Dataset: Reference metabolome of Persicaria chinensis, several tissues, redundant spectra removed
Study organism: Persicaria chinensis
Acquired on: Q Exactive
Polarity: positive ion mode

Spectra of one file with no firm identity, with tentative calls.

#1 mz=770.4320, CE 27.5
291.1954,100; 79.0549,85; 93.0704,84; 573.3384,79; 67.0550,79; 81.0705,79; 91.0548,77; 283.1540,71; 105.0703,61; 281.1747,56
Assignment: Likely formula C39H60O14 ([M+NH4]+, ion C39H64NO14+).
Assigned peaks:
67.0550: C5H7+
79.0549: C6H7+
81.0705: C6H9+
91.0548: C7H7+
93.0704: C7H9+
105.0703: C8H9+
281.1747: C16H25O4+
283.1540: C15H23O5+
291.1954: C18H27O3+

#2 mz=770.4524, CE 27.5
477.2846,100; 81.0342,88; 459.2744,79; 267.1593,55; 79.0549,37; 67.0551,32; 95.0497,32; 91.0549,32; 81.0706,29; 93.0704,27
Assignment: Low-mass fragments fit 95.0497 C6H7O+, 93.0704 C7H9+.

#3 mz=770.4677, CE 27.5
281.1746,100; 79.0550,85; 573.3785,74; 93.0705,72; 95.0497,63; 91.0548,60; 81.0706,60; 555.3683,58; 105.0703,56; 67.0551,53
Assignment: Low-mass fragments fit 105.0703 C8H9+, 95.0497 C6H7O+, 93.0705 C7H9+, 91.0548 C7H7+. Commonly read as 91.0548 (benzyl or tropylium), though other structures fit.

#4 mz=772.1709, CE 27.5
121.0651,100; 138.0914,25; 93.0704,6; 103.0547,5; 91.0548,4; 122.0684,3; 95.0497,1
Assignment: Low-mass fragments fit 138.0914 C8H12NO+, 121.0651 C8H9O+, 93.0704 C7H9+.

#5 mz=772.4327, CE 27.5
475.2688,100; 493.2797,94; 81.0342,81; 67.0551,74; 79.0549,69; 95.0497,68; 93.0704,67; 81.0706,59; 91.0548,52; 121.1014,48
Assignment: Low-mass fragments fit 121.1014 C9H13+, 95.0497 C6H7O+, 93.0704 C7H9+, 91.0548 C7H7+. Commonly read as 91.0548 (benzyl or tropylium), though other structures fit.

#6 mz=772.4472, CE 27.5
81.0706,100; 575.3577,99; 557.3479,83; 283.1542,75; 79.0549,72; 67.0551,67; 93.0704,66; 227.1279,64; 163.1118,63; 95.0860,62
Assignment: Likely formula C39H62O14 ([M+NH4]+, ion C39H66NO14+).
Assigned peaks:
67.0551: C5H7+
79.0549: C6H7+
81.0706: C6H9+
93.0704: C7H9+
95.0860: C7H11+
163.1118: C11H15O+
227.1279: C12H19O4+
283.1542: C15H23O5+
575.3577: C33H51O8+

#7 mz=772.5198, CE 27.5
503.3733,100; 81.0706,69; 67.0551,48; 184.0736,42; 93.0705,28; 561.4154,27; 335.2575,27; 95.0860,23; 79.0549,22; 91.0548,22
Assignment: Low-mass fragments fit 95.0860 C7H11+, 93.0705 C7H9+, 91.0548 C7H7+. Commonly read as 91.0548 (benzyl or tropylium), though other structures fit.

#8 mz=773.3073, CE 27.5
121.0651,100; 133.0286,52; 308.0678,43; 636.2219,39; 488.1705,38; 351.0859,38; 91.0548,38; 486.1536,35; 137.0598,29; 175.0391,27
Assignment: Low-mass fragments fit 137.0598 C8H9O2+, 121.0651 C8H9O+, 91.0548 C7H7+. Commonly read as 91.0548 (benzyl or tropylium), though other structures fit.
